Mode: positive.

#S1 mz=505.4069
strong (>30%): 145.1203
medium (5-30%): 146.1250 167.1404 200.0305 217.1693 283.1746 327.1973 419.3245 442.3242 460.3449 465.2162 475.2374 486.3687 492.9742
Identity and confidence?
Tentative composition C28H57O7+. Another ion of the same compound would help confirm this. Some main peaks are unassigned, so the spectrum may be mixed. RT = 6.8 min

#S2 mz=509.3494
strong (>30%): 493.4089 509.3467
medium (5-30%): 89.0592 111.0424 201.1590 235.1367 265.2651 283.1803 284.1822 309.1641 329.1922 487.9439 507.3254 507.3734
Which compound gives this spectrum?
Small ions: 89.0592 C4H9O2+. Often a marker: 89.0592 (polyethylene glycol unit); isomers are possible. No confident formula. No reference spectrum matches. RT = 7.5 min

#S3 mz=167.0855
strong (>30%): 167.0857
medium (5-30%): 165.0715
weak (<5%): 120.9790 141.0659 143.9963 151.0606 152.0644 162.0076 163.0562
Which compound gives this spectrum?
Tentative composition C13H11+. RT = 3.7 min

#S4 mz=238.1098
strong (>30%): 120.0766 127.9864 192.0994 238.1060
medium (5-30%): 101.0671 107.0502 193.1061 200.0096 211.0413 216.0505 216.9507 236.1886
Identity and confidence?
Tentative composition C9H20NO4S+. A better scan would help confirm this. Some main peaks are unassigned, so the spectrum may be mixed. RT = 3.0 min

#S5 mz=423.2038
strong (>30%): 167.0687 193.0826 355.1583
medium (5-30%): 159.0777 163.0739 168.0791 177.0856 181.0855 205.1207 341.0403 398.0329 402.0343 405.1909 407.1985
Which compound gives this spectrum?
Tentative composition C22H31O8+. A better scan would help confirm this. RT = 3.2 min

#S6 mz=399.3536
strong (>30%): 296.2946 [C19H38NO+ (loss of C4H9NO2)]
medium (5-30%): 297.2972 399.3561 [C23H47N2O3+ precursor]
weak (<5%): 221.2292 298.2959 357.3799
What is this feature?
[M+H]+ of C23H46N2O3; probably pendecamaine, CCCCCCCCCCCCCCCC(=O)NCCC[N+](C)(C)CC(=O)[O-] or a near isomer. Likely class: Carboxylic acids and derivatives. Confidence 0.80. RT = 5.8 min.
Structure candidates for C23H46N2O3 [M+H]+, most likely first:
- pendecamaine, CCCCCCCCCCCCCCCC(=O)NCCC[N+](C)(C)CC(=O)[O-] (80%)
- none of these (20%)

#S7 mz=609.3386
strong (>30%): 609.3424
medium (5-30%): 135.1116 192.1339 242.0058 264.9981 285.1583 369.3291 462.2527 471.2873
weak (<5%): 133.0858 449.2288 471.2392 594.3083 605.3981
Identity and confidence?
Tentative composition C34H50NaO8+. Another ion of the same compound would help confirm this. RT = 6.7 min

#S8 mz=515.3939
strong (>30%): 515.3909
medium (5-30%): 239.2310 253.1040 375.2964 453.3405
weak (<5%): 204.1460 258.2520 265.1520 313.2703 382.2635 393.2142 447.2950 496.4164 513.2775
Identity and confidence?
Tentative composition C27H56NaO7+. Another ion of the same compound would help confirm this. RT = 7.5 min

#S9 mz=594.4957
strong (>30%): 145.1217 [C8H17O2+]
medium (5-30%): 146.1257 147.1108 239.0811 289.2349 [C16H33O4+] 541.3264 577.4797 578.4520 578.4799 579.4822 592.4024 594.5029
weak (<5%): 291.2447 489.1714
Annotation?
Tentative composition C32H68NO8+. Confidence 0.58. RT = 7.2 min

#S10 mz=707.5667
strong (>30%): 365.2769 707.5667 [C38H76N4NaO6+ precursor]
medium (5-30%): 186.0722 216.0170 240.2347 262.2076 271.1015 307.2811 [C16H36N4Na+] 366.2808 411.2450 [C19H36N2NaO6+] 427.0049 427.9526 438.3048 467.3409
Which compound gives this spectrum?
Composition C38H76N4NaO6+; not identified further. A better scan would help confirm this. Confidence 0.96. RT = 4.7 min

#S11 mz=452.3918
strong (>30%): 435.3654 [C24H51O6+ (loss of NH3)]
medium (5-30%): 89.0580 97.0988 117.0935 133.0900 151.0030 178.9775 197.2259 [C14H29+] 239.1566 263.2271 304.2151 391.1848 436.3654 [C23H50NO6+ (loss of CH4)] 452.3861
Best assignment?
Tentative composition C24H54NO6+. Another ion of the same compound would help confirm this. Confidence 0.59. RT = 7.3 min

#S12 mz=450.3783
strong (>30%): 145.1227 [C8H17O2+]
medium (5-30%): 125.0900 146.1230 183.0991 191.1010 213.9707 277.1042 289.2273 361.3053 414.0938 431.9975 433.3569 434.3548 450.3739 [C24H52NO6+ precursor]
Annotation?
Tentative composition C24H52NO6+. Confidence 0.73. RT = 6.3 min

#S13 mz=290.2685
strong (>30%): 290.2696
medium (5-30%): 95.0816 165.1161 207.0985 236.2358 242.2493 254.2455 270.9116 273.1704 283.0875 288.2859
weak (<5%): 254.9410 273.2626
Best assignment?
Tentative composition C16H36NO3+. RT = 4.8 min

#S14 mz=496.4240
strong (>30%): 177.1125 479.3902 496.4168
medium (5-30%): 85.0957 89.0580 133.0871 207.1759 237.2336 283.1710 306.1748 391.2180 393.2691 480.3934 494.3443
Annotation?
Tentative composition C26H58NO7+. A better scan would help confirm this. RT = 7.2 min

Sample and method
Organism: Homo sapiens
Mass spectrometer: maXis
Preparation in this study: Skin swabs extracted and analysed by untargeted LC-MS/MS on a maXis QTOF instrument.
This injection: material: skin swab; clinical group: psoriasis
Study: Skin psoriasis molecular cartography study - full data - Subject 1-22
Tags: Skin, Psoriasis
Accession: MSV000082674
